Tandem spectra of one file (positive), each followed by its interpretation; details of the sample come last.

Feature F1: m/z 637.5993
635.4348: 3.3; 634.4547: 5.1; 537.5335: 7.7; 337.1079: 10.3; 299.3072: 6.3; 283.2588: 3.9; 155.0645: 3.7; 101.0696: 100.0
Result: Reads as inorganic or metal-containing ion. A better scan would help confirm this. tR 10.5 min.

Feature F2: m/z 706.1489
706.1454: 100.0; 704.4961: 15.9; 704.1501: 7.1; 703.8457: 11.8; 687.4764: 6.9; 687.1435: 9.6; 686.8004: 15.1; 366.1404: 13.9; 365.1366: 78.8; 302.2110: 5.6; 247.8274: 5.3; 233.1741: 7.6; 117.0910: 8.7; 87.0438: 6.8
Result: Low-mass fragments fit 117.0910 C6H13O2+, 87.0438 C4H7O2+. tR 10.4 min.

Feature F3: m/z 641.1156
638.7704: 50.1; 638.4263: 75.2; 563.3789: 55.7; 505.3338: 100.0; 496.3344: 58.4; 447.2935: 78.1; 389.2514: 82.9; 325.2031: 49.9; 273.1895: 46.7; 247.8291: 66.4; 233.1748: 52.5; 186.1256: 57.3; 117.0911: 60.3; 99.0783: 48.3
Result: Best ion formula, uncertain: C30H25O16+. A better scan would help confirm this. Much of the strong signal is not assigned to this ion. tR 9.8 min.

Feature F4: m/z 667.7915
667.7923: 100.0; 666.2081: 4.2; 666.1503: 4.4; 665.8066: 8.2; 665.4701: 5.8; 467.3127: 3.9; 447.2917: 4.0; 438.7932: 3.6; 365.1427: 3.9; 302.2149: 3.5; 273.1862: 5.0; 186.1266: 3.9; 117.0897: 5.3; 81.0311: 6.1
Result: Reads as inorganic or metal-containing ion. A better scan would help confirm this. tR 9.9 min.

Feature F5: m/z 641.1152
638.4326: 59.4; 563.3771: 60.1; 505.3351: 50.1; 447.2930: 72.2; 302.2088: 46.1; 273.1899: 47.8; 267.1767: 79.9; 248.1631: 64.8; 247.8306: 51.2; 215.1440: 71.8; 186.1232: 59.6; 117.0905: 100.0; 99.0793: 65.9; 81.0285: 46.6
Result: Best ion formula, uncertain: C30H25O16+. A better scan would help confirm this. Much of the strong signal is not assigned to this ion. tR 9.8 min.

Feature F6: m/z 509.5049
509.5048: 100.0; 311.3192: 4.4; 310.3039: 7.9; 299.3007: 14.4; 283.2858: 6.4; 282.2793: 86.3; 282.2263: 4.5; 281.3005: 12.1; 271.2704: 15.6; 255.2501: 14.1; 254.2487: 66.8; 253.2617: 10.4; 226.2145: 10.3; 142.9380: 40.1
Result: [M+H]+ of C32H64N2O2; a weak lead is N-[2-(tetradecanoylamino)ethyl]hexadecanamide, CCCCCCCCCCCCCCCC(=O)NCCNC(=O)CCCCCCCCCCCCC or something close to it. A better scan would help confirm this. tR 9.7 min.
Possible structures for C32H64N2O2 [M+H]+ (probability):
- 59% N-[2-(tetradecanoylamino)ethyl]hexadecanamide, CCCCCCCCCCCCCCCC(=O)NCCNC(=O)CCCCCCCCCCCCC
- 41% none of these
Peaks:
- 509.5048 precursor
- 282.2793 C18H36NO+
- 254.2487 C16H32NO+

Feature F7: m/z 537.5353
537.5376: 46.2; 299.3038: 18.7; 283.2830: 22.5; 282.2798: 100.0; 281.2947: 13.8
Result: [M+H]+ of C34H68N2O2; a weak lead is N-[2-(hexadecanoylamino)ethyl]hexadecanamide, CCCCCCCCCCCCCCCC(=O)NCCNC(=O)CCCCCCCCCCCCCCC or something close to it. Likely class: Fatty Acyls. tR 10.4 min.
Possible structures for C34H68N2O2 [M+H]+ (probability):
- 68% N-[2-(hexadecanoylamino)ethyl]hexadecanamide, CCCCCCCCCCCCCCCC(=O)NCCNC(=O)CCCCCCCCCCCCCCC
- 32% none of these
Peaks:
- 537.5376 precursor
- 299.3038 C18H39N2O+
- 282.2798 C18H36NO+
- 281.2947 C18H37N2+

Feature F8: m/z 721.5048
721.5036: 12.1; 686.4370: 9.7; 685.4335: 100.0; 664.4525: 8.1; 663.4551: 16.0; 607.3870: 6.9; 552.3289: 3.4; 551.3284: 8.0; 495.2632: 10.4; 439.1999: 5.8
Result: Best ion formula, uncertain: C44H70N2O4P+. Another ion of the same compound would help confirm this. Much of the strong signal is not assigned to this ion. tR 10.3 min.

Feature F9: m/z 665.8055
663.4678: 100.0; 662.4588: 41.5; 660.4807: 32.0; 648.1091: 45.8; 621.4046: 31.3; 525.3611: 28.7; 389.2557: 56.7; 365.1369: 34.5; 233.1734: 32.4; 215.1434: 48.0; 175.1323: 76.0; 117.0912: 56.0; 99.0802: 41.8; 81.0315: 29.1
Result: Reads as inorganic or metal-containing ion. A better scan would help confirm this. tR 9.9 min.

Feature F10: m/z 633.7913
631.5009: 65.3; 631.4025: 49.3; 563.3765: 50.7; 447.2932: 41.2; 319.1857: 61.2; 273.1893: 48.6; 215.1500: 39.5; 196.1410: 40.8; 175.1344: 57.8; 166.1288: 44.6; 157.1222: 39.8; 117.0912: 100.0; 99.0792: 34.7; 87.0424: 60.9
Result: Low-mass fragments fit 157.1222 C9H17O2+, 117.0912 C6H13O2+. tR 9.8 min.

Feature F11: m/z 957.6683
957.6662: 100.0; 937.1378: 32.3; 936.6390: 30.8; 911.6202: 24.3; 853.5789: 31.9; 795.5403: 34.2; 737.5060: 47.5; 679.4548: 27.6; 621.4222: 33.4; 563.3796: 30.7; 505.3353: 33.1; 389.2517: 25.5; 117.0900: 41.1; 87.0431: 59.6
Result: Low-mass fragments fit 87.0431 C4H7O2+. tR 9.9 min.

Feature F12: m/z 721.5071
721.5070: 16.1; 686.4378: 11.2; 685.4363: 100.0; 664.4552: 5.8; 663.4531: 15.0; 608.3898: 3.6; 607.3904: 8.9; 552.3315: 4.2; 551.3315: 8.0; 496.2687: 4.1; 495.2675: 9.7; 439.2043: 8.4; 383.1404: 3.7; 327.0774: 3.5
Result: Best ion formula, uncertain: C44H70N2O4P+. Another ion of the same compound would help confirm this. Much of the strong signal is not assigned to this ion. tR 10.3 min.

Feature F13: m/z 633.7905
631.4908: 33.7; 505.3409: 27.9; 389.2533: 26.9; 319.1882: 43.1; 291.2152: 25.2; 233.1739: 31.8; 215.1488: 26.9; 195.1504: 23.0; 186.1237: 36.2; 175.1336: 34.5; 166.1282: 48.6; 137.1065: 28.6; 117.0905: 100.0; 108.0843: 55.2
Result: Low-mass fragments fit 137.1065 C8H13N2+. tR 9.8 min.

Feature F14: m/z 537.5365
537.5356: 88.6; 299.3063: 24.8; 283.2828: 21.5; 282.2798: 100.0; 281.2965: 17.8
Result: [M+H]+ of C34H68N2O2; a weak lead is N-[2-(hexadecanoylamino)ethyl]hexadecanamide, CCCCCCCCCCCCCCCC(=O)NCCNC(=O)CCCCCCCCCCCCCCC or something close to it. A better scan would help confirm this. tR 10.5 min.
Possible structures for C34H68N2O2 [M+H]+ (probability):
- 70% N-[2-(hexadecanoylamino)ethyl]hexadecanamide, CCCCCCCCCCCCCCCC(=O)NCCNC(=O)CCCCCCCCCCCCCCC
- 30% none of these
Peaks:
- 537.5356 precursor
- 299.3063 C18H39N2O+
- 282.2798 C18H36NO+

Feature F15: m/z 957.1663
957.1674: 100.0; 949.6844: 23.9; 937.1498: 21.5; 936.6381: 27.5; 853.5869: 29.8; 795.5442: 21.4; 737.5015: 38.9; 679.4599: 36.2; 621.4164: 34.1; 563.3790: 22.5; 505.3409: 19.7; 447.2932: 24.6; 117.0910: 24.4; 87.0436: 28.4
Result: Low-mass fragments fit 117.0910 C6H13O2+, 87.0436 C4H7O2+. tR 9.8 min.

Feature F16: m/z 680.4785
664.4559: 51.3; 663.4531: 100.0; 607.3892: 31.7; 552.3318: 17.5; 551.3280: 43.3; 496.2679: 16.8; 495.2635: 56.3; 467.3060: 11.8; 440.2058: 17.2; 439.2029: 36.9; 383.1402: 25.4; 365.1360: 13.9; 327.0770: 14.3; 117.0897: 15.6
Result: [M+NH4]+ of C42H63O4P, probably Tris(2,4-di-tert-butylphenyl)phosphate, CC(C)(C)c1ccc(OP(=O)(Oc2ccc(C(C)(C)C)cc2C(C)(C)C)Oc2ccc(C(C)(C)C)cc2C(C)(C)C)c(C(C)(C)C)c1. Likely class: Organic phosphoric acids and derivatives. tR 10.3 min.
Possible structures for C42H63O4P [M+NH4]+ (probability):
- 76% Tris(2,4-di-tert-butylphenyl)phosphate, CC(C)(C)c1ccc(OP(=O)(Oc2ccc(C(C)(C)C)cc2C(C)(C)C)Oc2ccc(C(C)(C)C)cc2C(C)(C)C)c(C(C)(C)C)c1
- 24% none of these
Peaks:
- 663.4531 C42H64O4P+
- 607.3892 C38H56O4P+
- 551.3280 C34H48O4P+
- 495.2635 C30H40O4P+
- 439.2029 C26H32O4P+
- 383.1402 C22H24O4P+
- 327.0770 C18H16O4P+

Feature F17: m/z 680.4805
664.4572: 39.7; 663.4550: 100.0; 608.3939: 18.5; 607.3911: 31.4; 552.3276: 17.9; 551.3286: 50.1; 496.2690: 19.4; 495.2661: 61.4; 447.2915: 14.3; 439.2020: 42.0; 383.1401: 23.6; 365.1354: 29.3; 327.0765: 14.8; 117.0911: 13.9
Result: [M+NH4]+ of C42H63O4P, probably Tris(2,4-di-tert-butylphenyl)phosphate, CC(C)(C)c1ccc(OP(=O)(Oc2ccc(C(C)(C)C)cc2C(C)(C)C)Oc2ccc(C(C)(C)C)cc2C(C)(C)C)c(C(C)(C)C)c1. Likely class: Organic phosphoric acids and derivatives. tR 10.3 min.
Possible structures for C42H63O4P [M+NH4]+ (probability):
- 77% Tris(2,4-di-tert-butylphenyl)phosphate, CC(C)(C)c1ccc(OP(=O)(Oc2ccc(C(C)(C)C)cc2C(C)(C)C)Oc2ccc(C(C)(C)C)cc2C(C)(C)C)c(C(C)(C)C)c1
- 23% none of these
Peaks:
- 663.4550 C42H64O4P+
- 607.3911 C38H56O4P+
- 551.3286 C34H48O4P+
- 495.2661 C30H40O4P+
- 447.2915 C26H42NO3P+•
- 439.2020 C26H32O4P+
- 383.1401 C22H24O4P+
- 327.0765 C18H16O4P+

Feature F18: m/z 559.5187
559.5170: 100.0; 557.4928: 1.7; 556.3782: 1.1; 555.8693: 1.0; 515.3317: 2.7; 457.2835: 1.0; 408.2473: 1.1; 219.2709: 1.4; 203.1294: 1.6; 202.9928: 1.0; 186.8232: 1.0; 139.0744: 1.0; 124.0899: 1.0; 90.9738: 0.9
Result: Ion formula C34H68N2NaO2+; adduct and structure open. Another ion of the same compound would help confirm this. tR 10.4 min.

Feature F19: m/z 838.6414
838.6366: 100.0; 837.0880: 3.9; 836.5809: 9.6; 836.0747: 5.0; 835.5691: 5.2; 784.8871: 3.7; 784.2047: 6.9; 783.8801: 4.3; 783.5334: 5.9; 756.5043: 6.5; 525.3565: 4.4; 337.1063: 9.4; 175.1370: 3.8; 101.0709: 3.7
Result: Best ion formula, uncertain: C46H89NNaO10+. Another ion of the same compound would help confirm this. tR 9.9 min.

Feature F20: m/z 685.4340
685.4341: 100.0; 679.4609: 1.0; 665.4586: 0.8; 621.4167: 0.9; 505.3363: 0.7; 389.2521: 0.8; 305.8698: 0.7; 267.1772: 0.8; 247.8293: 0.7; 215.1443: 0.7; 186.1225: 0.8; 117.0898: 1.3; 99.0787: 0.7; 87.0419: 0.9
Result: Best ion formula, uncertain: C42H63NaO4P+. Another ion of the same compound would help confirm this. tR 10.3 min.

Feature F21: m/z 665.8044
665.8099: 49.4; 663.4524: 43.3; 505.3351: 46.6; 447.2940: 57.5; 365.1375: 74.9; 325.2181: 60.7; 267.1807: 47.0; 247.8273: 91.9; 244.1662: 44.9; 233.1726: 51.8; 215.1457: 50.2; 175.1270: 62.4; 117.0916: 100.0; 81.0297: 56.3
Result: Reads as inorganic or metal-containing ion. A better scan would help confirm this. tR 9.9 min.

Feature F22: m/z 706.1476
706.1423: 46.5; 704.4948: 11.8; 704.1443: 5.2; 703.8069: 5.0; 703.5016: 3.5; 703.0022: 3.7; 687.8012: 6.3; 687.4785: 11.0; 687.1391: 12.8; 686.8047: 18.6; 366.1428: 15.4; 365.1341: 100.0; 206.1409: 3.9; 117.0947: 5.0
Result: Not annotated. tR 10.4 min.

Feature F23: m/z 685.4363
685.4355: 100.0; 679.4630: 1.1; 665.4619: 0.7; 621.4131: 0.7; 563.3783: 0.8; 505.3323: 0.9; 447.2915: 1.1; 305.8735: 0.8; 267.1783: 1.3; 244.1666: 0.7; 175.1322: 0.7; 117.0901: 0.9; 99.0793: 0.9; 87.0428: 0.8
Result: Best ion formula, uncertain: C42H63NaO4P+. Another ion of the same compound would help confirm this. tR 10.3 min.

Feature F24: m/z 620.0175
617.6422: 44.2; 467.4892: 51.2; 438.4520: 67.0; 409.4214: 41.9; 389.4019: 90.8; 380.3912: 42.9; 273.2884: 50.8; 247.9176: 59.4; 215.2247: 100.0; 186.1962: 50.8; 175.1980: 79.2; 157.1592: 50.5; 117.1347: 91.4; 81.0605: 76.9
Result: Low-mass fragments fit 157.1592 C10H21O+. tR 9.6 min.

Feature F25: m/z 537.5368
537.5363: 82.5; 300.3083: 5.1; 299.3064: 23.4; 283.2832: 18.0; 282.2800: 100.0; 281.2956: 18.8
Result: [M+H]+ of C34H68N2O2; a weak lead is N-[2-(hexadecanoylamino)ethyl]hexadecanamide, CCCCCCCCCCCCCCCC(=O)NCCNC(=O)CCCCCCCCCCCCCCC or something close to it. Likely class: Fatty Acyls. tR 10.5 min.
Possible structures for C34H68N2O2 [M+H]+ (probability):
- 68% N-[2-(hexadecanoylamino)ethyl]hexadecanamide, CCCCCCCCCCCCCCCC(=O)NCCNC(=O)CCCCCCCCCCCCCCC
- 32% none of these
Peaks:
- 537.5363 precursor
- 299.3064 C18H39N2O+
- 282.2800 C18H36NO+
- 281.2956 C18H37N2+

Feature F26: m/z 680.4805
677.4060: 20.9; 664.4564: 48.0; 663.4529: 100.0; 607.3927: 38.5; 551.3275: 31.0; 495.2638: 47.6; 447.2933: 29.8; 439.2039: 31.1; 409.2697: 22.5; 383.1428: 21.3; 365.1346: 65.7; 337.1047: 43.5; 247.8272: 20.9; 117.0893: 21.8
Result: Best ion formula, uncertain: C42H67NO4P+. A better scan would help confirm this. tR 10.3 min.

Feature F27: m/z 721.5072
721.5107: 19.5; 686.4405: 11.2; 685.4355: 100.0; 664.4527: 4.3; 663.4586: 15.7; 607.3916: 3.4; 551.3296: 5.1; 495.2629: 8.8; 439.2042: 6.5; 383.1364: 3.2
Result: Best ion formula, uncertain: C44H70N2O4P+. Another ion of the same compound would help confirm this. Much of the strong signal is not assigned to this ion. tR 10.3 min.

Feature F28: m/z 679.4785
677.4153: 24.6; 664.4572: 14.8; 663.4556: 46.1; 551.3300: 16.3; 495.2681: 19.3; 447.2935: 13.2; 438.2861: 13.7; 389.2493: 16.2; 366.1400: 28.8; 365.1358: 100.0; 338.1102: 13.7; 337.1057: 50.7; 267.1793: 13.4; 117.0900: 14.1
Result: Unknown. tR 10.3 min.

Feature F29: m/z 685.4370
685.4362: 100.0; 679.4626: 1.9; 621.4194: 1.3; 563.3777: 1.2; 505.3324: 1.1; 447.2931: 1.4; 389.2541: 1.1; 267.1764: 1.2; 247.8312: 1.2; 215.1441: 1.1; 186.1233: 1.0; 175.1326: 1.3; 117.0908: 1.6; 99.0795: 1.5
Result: Best ion formula, uncertain: C42H63NaO4P+. Another ion of the same compound would help confirm this. tR 10.3 min.

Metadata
Source: Homo sapiens
Acquired on: maXis
Material: feces
Study: Danone fermentation study
